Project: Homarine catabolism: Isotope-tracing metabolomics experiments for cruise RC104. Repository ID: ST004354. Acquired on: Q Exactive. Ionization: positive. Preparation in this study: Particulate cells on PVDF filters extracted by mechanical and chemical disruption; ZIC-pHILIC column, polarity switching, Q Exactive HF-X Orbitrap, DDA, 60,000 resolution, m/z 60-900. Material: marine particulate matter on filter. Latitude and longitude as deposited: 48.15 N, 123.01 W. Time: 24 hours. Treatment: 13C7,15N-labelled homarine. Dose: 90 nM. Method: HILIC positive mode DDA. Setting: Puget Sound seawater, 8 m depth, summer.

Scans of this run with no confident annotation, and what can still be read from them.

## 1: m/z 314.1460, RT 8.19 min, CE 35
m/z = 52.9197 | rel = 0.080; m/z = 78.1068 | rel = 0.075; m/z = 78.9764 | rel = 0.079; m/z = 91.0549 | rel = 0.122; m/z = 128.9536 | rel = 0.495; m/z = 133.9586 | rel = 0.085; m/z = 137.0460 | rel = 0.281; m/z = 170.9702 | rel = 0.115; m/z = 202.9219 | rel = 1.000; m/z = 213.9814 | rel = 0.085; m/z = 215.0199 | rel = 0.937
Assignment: By mass alone: 137.0460 C5H5N4O+, 91.0549 C7H7+. No formula scored well. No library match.

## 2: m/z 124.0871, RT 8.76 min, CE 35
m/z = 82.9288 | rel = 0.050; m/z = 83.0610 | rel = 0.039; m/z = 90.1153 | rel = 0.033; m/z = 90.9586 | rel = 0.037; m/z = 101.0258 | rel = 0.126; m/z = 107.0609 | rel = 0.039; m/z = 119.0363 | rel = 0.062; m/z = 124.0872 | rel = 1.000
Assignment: Tentative composition C6H10N3+. The spectrum may be mixed.

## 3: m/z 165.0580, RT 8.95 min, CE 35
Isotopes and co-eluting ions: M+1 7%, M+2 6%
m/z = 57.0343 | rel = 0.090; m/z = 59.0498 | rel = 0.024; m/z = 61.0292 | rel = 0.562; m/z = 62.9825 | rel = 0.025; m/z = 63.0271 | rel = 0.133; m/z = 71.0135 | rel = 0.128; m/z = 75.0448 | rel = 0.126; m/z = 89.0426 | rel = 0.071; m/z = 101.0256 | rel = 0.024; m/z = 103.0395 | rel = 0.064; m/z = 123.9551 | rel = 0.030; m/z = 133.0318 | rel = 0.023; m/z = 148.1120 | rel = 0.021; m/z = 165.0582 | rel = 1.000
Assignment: C6H13O3S+; most likely C6H13O3S as [M]+. No structure assigned. (p = 0.81).
Ranked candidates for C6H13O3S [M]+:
  3-di-methylsulfonio-2-methoxypropanoate, COC(C[S+](C)C)C(=O)O, p=19%
  COC(=O)C(O)C[S+](C)C (in silico), p=9%
  something else, p=72%
Peaks:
  165.0582 C6H13O3S+ precursor
  133.0318 C5H9O2S+ loss of CH4O
  103.0395 C4H7O3+ loss of C2H6S
  89.0426 C4H9S+ loss of C2H4O3
  75.0448 C3H7O2+ loss of C3H6OS
  71.0135 C3H3O2+ loss of C3H10OS
  63.0271 C2H7S+
  61.0292 C2H5O2+
  59.0498 C3H7O+
  57.0343 C3H5O+

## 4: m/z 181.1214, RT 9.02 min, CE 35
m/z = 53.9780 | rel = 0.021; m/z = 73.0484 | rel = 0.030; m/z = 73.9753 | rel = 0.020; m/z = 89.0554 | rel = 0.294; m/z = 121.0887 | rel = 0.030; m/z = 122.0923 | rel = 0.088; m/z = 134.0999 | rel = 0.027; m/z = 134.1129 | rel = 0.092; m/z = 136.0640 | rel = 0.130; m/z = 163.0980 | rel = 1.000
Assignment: Precursor loses C2H7N to 136.0640. No formula scored well. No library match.

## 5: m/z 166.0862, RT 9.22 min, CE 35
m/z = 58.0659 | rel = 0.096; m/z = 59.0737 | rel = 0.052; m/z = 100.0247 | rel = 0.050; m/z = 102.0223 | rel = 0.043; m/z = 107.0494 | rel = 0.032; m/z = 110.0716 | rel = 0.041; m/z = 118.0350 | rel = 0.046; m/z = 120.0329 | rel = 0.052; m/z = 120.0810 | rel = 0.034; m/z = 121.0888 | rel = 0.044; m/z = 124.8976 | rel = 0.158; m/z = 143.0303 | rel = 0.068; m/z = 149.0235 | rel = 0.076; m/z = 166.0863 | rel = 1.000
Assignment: The ion is C9H12NO2+. The spectrum may be mixed.

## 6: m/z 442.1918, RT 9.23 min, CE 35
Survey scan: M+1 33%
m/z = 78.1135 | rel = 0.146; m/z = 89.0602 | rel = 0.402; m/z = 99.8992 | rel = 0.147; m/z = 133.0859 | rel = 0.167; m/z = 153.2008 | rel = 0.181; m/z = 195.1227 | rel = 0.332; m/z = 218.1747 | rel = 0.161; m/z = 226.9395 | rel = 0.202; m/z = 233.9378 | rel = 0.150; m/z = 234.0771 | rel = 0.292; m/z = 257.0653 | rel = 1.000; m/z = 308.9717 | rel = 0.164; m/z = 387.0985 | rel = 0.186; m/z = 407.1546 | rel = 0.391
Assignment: By mass alone: 133.0859 C6H13O3+, 89.0602 C4H9O2+. No formula scored well. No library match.

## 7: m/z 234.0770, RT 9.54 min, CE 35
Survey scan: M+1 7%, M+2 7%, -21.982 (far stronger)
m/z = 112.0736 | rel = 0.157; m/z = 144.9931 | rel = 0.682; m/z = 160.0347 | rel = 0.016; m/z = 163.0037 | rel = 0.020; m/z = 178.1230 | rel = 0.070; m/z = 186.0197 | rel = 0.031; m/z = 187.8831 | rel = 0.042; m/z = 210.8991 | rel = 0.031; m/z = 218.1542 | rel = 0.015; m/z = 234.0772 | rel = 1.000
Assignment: Tentatively C[N+](C)(CCO)CCCS(=O)(=O)[O-] (C7H17NO4S, [M+Na]+). (p = 0.54).
Ranked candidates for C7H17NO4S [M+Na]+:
  C[N+](C)(CCO)CCCS(=O)(=O)[O-], p=54%
  something else, p=46%
Peaks:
  234.0772 C7H17NNaO4S+ precursor
  144.9931 C3H6NaO3S+ loss of C4H11NO
  112.0736 C4H11NNaO+

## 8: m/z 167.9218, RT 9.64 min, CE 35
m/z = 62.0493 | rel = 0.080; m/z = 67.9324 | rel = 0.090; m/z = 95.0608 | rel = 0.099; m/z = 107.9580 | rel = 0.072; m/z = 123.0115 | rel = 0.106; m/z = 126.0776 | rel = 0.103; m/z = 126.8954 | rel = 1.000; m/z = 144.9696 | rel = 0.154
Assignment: Reads as inorganic or metal-containing ion. (p = 0.65)
